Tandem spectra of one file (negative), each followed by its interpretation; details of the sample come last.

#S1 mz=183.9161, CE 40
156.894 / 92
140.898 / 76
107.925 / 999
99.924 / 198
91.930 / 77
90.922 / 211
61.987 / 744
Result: Likely inorganic or metal-containing ion. Confidence 0.80. Retention 2.8 min.

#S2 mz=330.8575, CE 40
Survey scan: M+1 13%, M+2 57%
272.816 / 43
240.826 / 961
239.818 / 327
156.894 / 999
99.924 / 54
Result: Likely inorganic or metal-containing ion. Confidence 0.80. Retention 3.5 min.

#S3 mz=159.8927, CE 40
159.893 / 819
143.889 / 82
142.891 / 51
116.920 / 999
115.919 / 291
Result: Likely inorganic or metal-containing ion. Confidence 0.80. Retention 3.6 min.

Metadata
Organism: Mus musculus
Instrument: Thermo Q Exactive Plus Orbitrap
Method: negative ion mode, reversed phase C18
Material: heart
Treatment: transverse aortic constriction
Time: 8 weeks post-surgery
Genotype: Fgf21 floxed control (wild type)
This injection: sample source: Heart
Data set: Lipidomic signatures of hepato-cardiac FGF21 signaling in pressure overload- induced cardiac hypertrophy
